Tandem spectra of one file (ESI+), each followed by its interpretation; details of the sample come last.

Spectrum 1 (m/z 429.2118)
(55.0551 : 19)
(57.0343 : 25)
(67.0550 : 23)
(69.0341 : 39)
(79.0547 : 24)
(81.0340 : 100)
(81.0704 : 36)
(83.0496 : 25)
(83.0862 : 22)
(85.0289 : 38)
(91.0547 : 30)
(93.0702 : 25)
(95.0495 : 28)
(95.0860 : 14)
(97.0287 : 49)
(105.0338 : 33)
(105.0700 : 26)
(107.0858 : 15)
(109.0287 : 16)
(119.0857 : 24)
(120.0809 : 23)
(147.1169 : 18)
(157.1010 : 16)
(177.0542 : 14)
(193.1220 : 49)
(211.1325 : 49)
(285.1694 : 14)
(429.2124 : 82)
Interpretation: Low-mass fragments fit 157.1010 C12H13+, 147.1169 C11H15+, 120.0809 C8H10N+, 119.0857 C9H11+, 109.0287 C6H5O2+, 107.0858 C8H11+, 105.0700 C8H9+, 97.0287 C5H5O2+, 95.0860 C7H11+, 95.0495 C6H7O+, 93.0702 C7H9+, 91.0547 C7H7+, 85.0289 C4H5O2+, 83.0862 C6H11+, 83.0496 C5H7O+, 81.0704 C6H9+, 81.0340 C5H5O+, 79.0547 C6H7+, 69.0341 C4H5O+. Possible markers: 120.0809 (phenylalanine immonium), 91.0547 (benzyl or tropylium). Formula: undetermined. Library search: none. CE 27.5.

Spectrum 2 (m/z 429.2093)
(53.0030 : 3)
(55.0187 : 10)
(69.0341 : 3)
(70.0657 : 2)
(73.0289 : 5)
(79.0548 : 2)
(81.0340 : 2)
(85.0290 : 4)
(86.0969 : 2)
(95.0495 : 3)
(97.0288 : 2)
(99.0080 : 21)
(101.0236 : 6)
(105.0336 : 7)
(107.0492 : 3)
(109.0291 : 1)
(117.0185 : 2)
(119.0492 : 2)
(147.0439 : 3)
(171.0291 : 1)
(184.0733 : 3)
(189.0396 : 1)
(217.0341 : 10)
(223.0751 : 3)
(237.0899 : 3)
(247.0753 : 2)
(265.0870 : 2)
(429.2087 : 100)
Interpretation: Low-mass fragments fit 171.0291 C7H7O5+, 117.0185 C4H5O4+, 109.0291 C6H5O2+, 107.0492 C7H7O+, 101.0236 C4H5O3+, 99.0080 C4H3O3+, 97.0288 C5H5O2+, 95.0495 C6H7O+, 86.0969 C5H12N+, 85.0290 C4H5O2+, 81.0340 C5H5O+, 79.0548 C6H7+, 73.0289 C3H5O2+, 70.0657 C4H8N+, 69.0341 C4H5O+. Formula: undetermined. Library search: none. CE 27.5.

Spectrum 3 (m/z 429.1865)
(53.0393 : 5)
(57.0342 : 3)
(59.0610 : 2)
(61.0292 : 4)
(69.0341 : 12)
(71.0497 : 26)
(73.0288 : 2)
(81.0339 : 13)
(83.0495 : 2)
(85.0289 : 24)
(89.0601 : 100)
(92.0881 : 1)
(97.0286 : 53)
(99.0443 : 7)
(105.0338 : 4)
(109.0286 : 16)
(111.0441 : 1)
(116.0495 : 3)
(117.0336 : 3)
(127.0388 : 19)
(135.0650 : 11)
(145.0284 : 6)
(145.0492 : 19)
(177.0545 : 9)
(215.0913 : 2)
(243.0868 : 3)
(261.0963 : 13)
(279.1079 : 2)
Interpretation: Ion formula probably C19H29N2O9+. CE 27.5.
Assigned peaks: m/z 261.0963 C11H17O7+; m/z 177.0545 C10H9O3+; m/z 145.0492 C6H9O4+; m/z 145.0284 C9H5O2+; m/z 135.0650 C5H11O4+; m/z 127.0388 C6H7O3+; m/z 109.0286 C6H5O2+; m/z 99.0443 C5H7O2+; m/z 97.0286 C5H5O2+; m/z 89.0601 C4H9O2+; m/z 85.0289 C4H5O2+; m/z 81.0339 C5H5O+; m/z 71.0497 C4H7O+; m/z 69.0341 C4H5O+; m/z 53.0393 C4H5+

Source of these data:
Source given for the study: Prunus persica
Mass spectrometer: Q Exactive
Title: Reference metabolome of Prunus persica, several tissues, redundant spectra removed
